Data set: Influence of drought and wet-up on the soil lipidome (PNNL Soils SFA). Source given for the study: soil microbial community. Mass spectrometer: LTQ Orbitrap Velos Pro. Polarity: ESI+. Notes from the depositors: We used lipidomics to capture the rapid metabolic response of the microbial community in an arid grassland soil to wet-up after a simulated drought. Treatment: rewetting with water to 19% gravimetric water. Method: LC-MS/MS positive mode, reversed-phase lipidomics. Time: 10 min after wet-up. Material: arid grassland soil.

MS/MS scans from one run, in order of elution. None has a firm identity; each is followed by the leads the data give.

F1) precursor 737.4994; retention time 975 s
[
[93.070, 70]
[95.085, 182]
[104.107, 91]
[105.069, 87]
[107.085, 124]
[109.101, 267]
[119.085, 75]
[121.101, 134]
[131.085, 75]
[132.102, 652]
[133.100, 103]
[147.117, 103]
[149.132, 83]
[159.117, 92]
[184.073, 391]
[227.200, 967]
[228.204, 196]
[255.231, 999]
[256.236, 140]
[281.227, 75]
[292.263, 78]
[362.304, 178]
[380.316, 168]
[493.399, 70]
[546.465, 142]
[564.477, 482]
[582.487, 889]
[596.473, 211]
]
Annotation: Small ions: 159.117 C12H15+, 149.132 C11H17+, 147.117 C11H15+, 132.102 C6H14NO2+, 131.085 C10H11+, 121.101 C9H13+, 119.085 C9H11+, 109.101 C8H13+, 107.085 C8H11+, 105.069 C8H9+, 104.107 C5H14NO+, 95.085 C7H11+, 93.070 C7H9+. Formula: undetermined. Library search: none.

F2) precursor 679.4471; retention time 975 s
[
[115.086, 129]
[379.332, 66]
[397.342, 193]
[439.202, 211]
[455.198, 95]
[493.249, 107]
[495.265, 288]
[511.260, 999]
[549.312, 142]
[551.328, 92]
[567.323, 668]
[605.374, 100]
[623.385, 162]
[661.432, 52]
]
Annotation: Best ion formula, uncertain: C42H64O5P+.
Structure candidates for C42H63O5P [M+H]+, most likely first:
  CC(C)(C)c1ccc(OP(=O)(Oc2ccc(C(C)(C)C)cc2C(C)(C)C)Oc2ccc(C(C)(C)CO)cc2C(C)(C)C)c(C(C)(C)C)c1 (in silico), p=14%
  none of these, p=86%
Fragment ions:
  379.332 C21H48O3P+
  439.202 C26H32O4P+
  455.198 C26H32O5P+
  493.249 C30H38O4P+ (C12H26O lost)
  495.265 C30H40O4P+ (C12H24O lost)
  511.260 C30H40O5P+ (C12H24 lost)
  549.312 C34H46O4P+ (C8H18O lost)
  551.328 C34H48O4P+ (C8H16O lost)
  567.323 C34H48O5P+ (C8H16 lost)
  605.374 C38H54O4P+ (C4H10O lost)
  623.385 C38H56O5P+ (C4H8 lost)

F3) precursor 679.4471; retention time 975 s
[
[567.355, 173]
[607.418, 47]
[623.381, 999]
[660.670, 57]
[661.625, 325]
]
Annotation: Best ion formula, uncertain: C42H64O5P+. This scan alone may not settle the call.

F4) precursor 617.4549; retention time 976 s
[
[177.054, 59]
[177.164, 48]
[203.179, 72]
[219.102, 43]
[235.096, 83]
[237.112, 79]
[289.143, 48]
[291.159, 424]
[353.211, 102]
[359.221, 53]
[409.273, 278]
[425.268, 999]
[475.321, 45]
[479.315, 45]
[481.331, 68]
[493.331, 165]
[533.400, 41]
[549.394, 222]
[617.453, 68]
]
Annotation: Neutral losses: C5H8 to 549.394. Candidate ion formulas, none certain: C41H61O4+, score 0.87. The first would be C41H60O4 as [M+H]+. If C41H61O4+: assigned ions: 549.394 C36H53O4+, 533.400 C36H53O3+, 493.331 C32H45O4+, 481.331 C31H45O4+, 479.315 C31H43O4+, 475.321 C32H43O3+, 425.268 C27H37O4+, 409.273 C27H37O3+, 359.221 C22H31O4+, 353.211 C23H29O3+, 291.159 C17H23O4+, 289.143 C17H21O4+, 237.112 C13H17O4+, 235.096 C13H15O4+, 219.102 C13H15O3+, 203.179 C15H23+, 177.164 C13H21+, 177.054 C10H9O3+. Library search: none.

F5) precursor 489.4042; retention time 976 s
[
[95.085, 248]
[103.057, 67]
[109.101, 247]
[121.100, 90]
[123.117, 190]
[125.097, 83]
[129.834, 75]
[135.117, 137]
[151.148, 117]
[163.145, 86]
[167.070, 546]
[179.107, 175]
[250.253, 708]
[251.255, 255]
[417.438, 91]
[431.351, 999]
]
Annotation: Best ion formula, uncertain: C30H53N2O3+. This scan alone may not settle the call.
Fragment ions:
  95.085 C7H11+
  109.101 C8H13+
  121.100 C9H13+
  123.117 C9H15+
  135.117 C10H15+
  151.148 C11H19+
  167.070 C9H11O3+
  179.107 C11H15O2+
  250.253 C17H32N+
  431.351 C28H47O3+ (C2H6N2 lost)

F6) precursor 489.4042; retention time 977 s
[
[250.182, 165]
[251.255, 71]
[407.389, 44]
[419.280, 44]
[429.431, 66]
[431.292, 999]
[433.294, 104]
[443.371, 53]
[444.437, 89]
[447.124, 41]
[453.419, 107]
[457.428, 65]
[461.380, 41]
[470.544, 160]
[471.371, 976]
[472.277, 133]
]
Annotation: Best ion formula, uncertain: C30H53N2O3+. This scan alone may not settle the call.

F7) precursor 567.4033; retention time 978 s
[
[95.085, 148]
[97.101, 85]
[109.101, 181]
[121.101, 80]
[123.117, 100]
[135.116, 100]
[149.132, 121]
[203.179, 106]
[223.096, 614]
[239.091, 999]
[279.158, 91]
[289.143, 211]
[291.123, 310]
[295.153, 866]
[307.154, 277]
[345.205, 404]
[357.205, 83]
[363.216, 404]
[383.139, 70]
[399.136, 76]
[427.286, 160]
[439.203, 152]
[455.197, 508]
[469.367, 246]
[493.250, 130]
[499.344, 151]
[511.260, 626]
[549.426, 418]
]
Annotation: Ion C36H55O5+, likely [M+H]+ of C36H54O5; structure open.
Fragment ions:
  95.085 C7H11+
  97.101 C7H13+
  109.101 C8H13+
  121.101 C9H13+
  123.117 C9H15+
  135.116 C10H15+
  149.132 C11H17+
  203.179 C15H23+
  223.096 C12H15O4+
  239.091 C12H15O5+
  279.158 C16H23O4+
  289.143 C17H21O4+
  291.123 C16H19O5+
  295.153 C16H23O5+
  307.154 C17H23O5+
  345.205 C21H29O4+
  357.205 C22H29O4+
  363.216 C21H31O5+
  469.367 C31H49O3+ (C5H6O2 lost)

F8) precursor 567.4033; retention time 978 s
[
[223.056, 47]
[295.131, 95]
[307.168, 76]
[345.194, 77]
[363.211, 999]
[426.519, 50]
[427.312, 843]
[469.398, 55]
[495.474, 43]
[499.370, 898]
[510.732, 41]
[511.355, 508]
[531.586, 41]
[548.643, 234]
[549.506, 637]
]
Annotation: Best ion formula, uncertain: C36H55O5+. This scan alone may not settle the call. Much of the strong signal is not assigned to this ion.

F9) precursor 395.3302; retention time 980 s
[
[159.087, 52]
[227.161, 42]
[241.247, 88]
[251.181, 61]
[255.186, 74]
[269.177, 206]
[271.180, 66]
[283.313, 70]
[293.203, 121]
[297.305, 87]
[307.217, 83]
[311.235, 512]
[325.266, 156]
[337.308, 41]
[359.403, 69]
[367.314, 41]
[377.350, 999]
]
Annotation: Composition C28H43O+; not identified further. This scan alone may not settle the call. Much of the strong signal is not assigned to this ion.

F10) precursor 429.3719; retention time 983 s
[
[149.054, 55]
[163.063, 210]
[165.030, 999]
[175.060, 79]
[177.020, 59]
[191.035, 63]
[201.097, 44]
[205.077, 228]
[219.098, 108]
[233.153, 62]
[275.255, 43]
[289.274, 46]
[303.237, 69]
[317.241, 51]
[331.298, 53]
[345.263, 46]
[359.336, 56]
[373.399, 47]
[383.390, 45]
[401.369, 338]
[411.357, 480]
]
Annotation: Best ion formula, uncertain: C29H49O2+. Much of the strong signal is not assigned to this ion.

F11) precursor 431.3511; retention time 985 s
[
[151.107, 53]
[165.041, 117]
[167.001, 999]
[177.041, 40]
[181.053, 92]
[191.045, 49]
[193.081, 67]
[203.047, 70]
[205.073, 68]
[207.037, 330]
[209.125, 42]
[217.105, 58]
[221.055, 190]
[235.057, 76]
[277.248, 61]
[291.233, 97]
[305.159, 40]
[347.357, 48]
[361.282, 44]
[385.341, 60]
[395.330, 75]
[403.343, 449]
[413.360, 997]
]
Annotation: Composition C28H47O3+; not identified further. This scan alone may not settle the call. Much of the strong signal is not assigned to this ion.

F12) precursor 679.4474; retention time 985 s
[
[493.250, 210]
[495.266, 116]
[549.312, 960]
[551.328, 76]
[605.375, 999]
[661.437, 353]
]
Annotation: Neutral losses: H2O to 661.437. Candidate ion formulas, none certain: C49H59O2+, score 0.44; C42H64O5P+, score 0.39; C32H63N4O11+, score 0.13. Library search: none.

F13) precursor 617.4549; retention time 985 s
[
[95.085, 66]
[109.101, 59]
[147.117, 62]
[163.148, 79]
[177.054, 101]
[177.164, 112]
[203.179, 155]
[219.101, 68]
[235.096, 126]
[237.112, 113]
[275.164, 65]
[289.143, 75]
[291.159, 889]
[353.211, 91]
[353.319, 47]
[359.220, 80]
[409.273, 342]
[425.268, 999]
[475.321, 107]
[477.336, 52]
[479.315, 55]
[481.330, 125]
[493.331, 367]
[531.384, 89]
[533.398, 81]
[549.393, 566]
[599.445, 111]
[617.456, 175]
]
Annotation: Neutral losses: H2O to 599.445, C5H8 to 549.393. Candidate ion formulas, none certain: C41H61O4+, score 0.87. The first would be C41H60O4 as [M+H]+. If C41H61O4+: peaks explained: 599.445 C41H59O3+, 549.393 C36H53O4+, 533.398 C36H53O3+, 531.384 C36H51O3+, 493.331 C32H45O4+, 481.330 C31H45O4+, 479.315 C31H43O4+, 477.336 C32H45O3+, 475.321 C32H43O3+, 425.268 C27H37O4+, 409.273 C27H37O3+, 359.220 C22H31O4+, 353.319 C26H41+, 353.211 C23H29O3+, 291.159 C17H23O4+, 289.143 C17H21O4+, 275.164 C17H23O3+, 237.112 C13H17O4+, 235.096 C13H15O4+, 219.101 C13H15O3+, 203.179 C15H23+, 177.164 C13H21+, 177.054 C10H9O3+, 163.148 C12H19+, 147.117 C11H15+, 109.101 C8H13+, 95.085 C7H11+. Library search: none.

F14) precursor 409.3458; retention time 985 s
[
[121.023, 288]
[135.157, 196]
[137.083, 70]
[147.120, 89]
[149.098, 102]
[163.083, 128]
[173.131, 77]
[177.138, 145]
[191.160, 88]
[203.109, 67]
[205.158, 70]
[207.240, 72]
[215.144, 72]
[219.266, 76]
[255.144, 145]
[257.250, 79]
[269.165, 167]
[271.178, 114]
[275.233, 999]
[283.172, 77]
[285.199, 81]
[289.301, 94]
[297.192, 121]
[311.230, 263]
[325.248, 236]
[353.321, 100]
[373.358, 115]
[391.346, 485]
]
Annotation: Composition C29H45O+; not identified further. This scan alone may not settle the call. Much of the strong signal is not assigned to this ion.

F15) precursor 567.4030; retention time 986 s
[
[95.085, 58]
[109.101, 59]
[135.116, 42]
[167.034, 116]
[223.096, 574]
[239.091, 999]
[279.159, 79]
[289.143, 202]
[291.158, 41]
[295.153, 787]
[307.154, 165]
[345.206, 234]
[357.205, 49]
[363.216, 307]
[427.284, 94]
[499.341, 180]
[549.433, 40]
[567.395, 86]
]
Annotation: [M+H]+ of C36H54O5; a weak lead is Furoadhyperforin B, CCC(C)C(=O)C12C(=O)C3=C(OC(C(C)(C)O)C3)C(CC=C(C)C)(CC(CC=C(C)C)C1(C)CCC=C(C)C)C2=O or something close to it.
Fragment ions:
  95.085 C7H11+
  109.101 C8H13+
  135.116 C10H15+
  167.034 C8H7O4+
  223.096 C12H15O4+
  239.091 C12H15O5+
  279.159 C16H23O4+
  289.143 C17H21O4+
  291.158 C17H23O4+
  295.153 C16H23O5+
  307.154 C17H23O5+
  345.206 C21H29O4+
  357.205 C22H29O4+
  363.216 C21H31O5+
  427.284 C27H39O4+ (C9H16O lost)
  499.341 C31H47O5+ (C5H8 lost)

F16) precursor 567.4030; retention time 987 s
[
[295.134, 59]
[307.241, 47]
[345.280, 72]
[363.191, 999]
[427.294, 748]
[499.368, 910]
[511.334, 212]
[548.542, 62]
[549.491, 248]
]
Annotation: Composition C36H55O5+; not identified further. This scan alone may not settle the call. Much of the strong signal is not assigned to this ion.

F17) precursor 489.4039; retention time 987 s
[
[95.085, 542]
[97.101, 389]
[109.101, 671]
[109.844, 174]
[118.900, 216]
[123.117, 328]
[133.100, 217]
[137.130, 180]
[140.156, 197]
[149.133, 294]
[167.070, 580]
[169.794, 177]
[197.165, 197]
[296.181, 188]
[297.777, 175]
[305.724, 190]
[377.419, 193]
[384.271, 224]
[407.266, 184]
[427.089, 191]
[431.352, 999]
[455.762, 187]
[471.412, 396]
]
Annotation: Best ion formula, uncertain: C30H53N2O3+.
Fragment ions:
  95.085 C7H11+
  97.101 C7H13+
  109.101 C8H13+
  123.117 C9H15+
  133.100 C10H13+
  149.133 C11H17+
  167.070 C9H11O3+
  431.352 C28H47O3+ (C2H6N2 lost)

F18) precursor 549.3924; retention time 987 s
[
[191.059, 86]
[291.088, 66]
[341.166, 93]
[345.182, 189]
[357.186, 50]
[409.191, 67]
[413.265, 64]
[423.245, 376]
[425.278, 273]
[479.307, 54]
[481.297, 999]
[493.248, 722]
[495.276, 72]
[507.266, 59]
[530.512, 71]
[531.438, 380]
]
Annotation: Best ion formula, uncertain: C36H53O4+. This scan alone may not settle the call. Much of the strong signal is not assigned to this ion.

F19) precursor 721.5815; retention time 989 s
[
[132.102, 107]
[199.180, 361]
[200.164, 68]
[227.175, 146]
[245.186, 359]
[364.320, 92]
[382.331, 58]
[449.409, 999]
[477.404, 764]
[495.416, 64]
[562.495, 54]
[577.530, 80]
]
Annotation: Small ions: 132.102 C6H14NO2+. Candidate ion formulas, none certain: C39H82N2O7P+, score 0.12. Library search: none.
